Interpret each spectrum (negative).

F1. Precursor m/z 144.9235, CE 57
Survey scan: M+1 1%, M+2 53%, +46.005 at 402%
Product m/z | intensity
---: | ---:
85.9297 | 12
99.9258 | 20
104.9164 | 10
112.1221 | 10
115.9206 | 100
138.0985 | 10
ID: Likely inorganic or metal-containing ion. A better scan would help confirm this. tR 1.0 min.

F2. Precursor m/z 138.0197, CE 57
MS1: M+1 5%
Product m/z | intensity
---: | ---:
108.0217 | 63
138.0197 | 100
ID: C6H4NO3-; most likely C6H5NO3 as [M-H]-. No structure assigned. tR 1.1 min.

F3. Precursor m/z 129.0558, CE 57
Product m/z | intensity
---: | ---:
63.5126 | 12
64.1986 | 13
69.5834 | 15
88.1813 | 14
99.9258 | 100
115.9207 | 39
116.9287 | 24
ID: Ion formula probably C6H9O3-. Much of the strong signal is not assigned to this ion. The spectrum may be mixed. tR 1.1 min.

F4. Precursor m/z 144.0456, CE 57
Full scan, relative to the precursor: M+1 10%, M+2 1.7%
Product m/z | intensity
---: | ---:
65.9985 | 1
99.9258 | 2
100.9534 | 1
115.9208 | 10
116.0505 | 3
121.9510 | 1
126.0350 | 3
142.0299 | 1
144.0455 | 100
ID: C9H6NO-; most likely C9H7NO as [M-H]-. No structure assigned. tR 1.1 min.

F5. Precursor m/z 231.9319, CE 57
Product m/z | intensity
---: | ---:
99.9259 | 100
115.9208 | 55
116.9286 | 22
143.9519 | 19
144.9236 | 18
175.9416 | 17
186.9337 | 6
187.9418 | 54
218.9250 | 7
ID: Likely inorganic or metal-containing ion. tR 1.1 min.

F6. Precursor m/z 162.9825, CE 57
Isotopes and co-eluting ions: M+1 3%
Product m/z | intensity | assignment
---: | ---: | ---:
61.9884 | 6 | 
118.9926 | 100 | C2F5-
147.0451 | 3 | 
162.9822 | 11 | precursor
ID: [M-H]- of C3HF5O2, probably PFPrA, O=C(O)C(F)(F)C(F)(F)F. tR 1.1 min.
Ranked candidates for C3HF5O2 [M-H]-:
PFPrA, O=C(O)C(F)(F)C(F)(F)F (0.85)
not listed (0.15)

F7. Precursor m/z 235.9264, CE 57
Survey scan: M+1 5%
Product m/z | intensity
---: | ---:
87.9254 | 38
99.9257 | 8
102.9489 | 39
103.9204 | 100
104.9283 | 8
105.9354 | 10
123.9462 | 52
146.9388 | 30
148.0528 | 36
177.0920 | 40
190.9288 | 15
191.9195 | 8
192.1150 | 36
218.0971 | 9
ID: Likely inorganic or metal-containing ion. tR 1.1 min.

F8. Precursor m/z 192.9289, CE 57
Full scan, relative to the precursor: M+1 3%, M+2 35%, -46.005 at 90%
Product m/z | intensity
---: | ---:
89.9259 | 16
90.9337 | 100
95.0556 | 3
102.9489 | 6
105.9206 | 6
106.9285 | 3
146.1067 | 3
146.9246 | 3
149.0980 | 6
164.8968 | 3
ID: Likely inorganic or metal-containing ion. tR 1.1 min.

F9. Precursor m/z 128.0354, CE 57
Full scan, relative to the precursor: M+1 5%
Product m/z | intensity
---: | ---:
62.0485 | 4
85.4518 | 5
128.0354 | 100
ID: Ion formula C5H6NO3-; adduct and structure open. A better scan would help confirm this. tR 1.1 min.

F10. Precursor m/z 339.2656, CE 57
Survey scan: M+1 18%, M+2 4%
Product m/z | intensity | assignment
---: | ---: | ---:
79.9574 | 27 | 
119.0502 | 53 | C8H7O-
170.0041 | 4 | 
183.0121 | 100 | 
197.0277 | 6 | 
214.1814 | 88 | C12H24NO2-
216.0097 | 3 | 
240.1607 | 23 | C13H22NO3-
339.2654 | 64 | precursor
ID: Ion formula C19H35N2O3-; adduct and structure open. tR 1.1 min.

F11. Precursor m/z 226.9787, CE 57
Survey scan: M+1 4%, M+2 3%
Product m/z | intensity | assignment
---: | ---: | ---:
68.9958 | 90 | CF3-
112.9857 | 100 | C2F3O2-
ID: Ion formula probably C4HF6O4-. tR 1.1 min.

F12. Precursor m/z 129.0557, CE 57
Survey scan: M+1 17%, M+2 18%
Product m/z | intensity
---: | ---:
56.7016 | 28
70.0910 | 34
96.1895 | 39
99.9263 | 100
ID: Ion formula C6H9O3-; adduct and structure open. A better scan would help confirm this. Much of the strong signal is not assigned to this ion. tR 1.1 min.

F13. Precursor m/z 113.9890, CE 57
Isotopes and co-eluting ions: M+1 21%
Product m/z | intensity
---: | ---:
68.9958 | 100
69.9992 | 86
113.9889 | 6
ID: [M-H]- of C2HF3O2, probably Trifluoroacetic acid, O=C(O)C(F)(F)F. What was isolated is the M+1 isotope of that ion. tR 1.1 min.

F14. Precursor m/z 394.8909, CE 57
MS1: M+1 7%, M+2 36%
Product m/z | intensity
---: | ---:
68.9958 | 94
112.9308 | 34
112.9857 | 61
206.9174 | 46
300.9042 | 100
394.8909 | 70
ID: Likely inorganic or metal-containing ion. tR 1.2 min.

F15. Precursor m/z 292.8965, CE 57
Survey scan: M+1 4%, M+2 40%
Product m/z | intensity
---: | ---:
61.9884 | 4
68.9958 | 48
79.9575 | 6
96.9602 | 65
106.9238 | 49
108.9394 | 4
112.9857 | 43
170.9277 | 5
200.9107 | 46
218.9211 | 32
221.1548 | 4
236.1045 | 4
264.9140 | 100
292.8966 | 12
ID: Likely inorganic or metal-containing ion. tR 1.2 min.

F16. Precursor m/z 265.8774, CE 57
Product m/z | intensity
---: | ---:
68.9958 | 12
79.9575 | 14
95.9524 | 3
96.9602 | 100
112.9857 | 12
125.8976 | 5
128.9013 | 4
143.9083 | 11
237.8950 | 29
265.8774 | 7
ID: Likely inorganic or metal-containing ion. The spectrum may be mixed. tR 1.2 min.

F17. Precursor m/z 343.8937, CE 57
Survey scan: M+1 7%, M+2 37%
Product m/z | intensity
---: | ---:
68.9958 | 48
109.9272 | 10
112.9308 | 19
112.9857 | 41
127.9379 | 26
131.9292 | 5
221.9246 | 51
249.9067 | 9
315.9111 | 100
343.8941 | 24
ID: Likely inorganic or metal-containing ion. tR 1.2 min.

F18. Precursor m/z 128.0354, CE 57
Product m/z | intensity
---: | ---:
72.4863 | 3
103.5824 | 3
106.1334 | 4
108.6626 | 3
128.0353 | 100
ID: Ion formula C5H6NO3-; adduct and structure open. A better scan would help confirm this. tR 1.2 min.

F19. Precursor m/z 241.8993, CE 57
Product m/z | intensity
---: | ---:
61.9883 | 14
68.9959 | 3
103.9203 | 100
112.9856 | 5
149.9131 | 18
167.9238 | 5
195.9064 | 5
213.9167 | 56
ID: Likely inorganic or metal-containing ion. tR 1.2 min.

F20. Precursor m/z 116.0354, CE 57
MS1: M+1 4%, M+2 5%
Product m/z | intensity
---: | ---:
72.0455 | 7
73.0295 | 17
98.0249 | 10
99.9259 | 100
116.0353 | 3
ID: Ion formula C4H6NO3-; adduct and structure open. Much of the strong signal is not assigned to this ion. tR 1.2 min.

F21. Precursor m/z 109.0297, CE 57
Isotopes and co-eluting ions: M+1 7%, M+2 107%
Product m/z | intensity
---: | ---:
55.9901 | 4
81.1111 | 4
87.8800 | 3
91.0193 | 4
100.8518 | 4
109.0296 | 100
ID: C6H5O2-; most likely C6H6O2 as [M-H]-. No structure assigned. tR 1.2 min.

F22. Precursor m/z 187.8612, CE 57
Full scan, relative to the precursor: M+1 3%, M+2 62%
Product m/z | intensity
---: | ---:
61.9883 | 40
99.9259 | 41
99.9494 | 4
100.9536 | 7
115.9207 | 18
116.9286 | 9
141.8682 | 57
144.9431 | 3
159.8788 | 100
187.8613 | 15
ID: Likely inorganic or metal-containing ion. tR 1.2 min.

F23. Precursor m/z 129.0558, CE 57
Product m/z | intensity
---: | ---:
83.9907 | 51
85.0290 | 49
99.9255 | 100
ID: C6H9O3-; most likely C6H10O3 as [M-H]-. No structure assigned. Much of the strong signal is not assigned to this ion. The spectrum may be mixed. tR 1.2 min.

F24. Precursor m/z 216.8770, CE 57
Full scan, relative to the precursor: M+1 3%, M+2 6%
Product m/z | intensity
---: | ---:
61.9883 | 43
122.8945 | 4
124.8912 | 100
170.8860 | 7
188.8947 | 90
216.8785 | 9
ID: Likely inorganic or metal-containing ion. tR 1.2 min.

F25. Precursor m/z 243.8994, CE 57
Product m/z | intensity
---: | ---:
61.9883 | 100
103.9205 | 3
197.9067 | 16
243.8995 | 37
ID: Likely inorganic or metal-containing ion. A better scan would help confirm this. tR 1.2 min.

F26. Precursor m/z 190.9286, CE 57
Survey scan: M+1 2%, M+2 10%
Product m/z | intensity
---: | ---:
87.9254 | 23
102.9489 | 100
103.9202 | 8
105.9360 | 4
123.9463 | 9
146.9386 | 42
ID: Likely inorganic or metal-containing ion. tR 1.2 min.

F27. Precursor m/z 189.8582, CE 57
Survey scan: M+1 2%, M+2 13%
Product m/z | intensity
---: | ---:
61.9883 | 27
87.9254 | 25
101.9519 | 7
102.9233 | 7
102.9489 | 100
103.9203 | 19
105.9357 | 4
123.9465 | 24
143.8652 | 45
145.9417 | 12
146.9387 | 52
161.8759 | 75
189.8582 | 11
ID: Likely inorganic or metal-containing ion. tR 1.2 min.

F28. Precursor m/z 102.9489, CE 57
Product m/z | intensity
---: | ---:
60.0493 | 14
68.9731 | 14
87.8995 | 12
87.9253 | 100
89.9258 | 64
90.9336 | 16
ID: Likely inorganic or metal-containing ion. A better scan would help confirm this. tR 1.2 min.

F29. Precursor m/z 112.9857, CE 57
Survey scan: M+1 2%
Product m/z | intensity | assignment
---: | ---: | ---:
68.9958 | 100 | CF3-
112.9857 | 5 | precursor
ID: [M-H]- of C2HF3O2, probably Trifluoroacetic acid, O=C(O)C(F)(F)F. A better scan would help confirm this. tR 1.2 min.
Ranked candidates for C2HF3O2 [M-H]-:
Trifluoroacetic acid, O=C(O)C(F)(F)F (0.72)
not listed (0.28)

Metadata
Study organism: Eggerthella lenta
Mass spectrometer: Thermo Q Exactive HF hybrid Orbitrap
Run details: material: Bacterial culture supernatant; arg group: HR; time point: TP3; sample: HR_2243_TP3i_2; chromatography: HILIC; ACQUITY UPLC BEH Amide (150 x 2.1mm,1.7um)
Dataset: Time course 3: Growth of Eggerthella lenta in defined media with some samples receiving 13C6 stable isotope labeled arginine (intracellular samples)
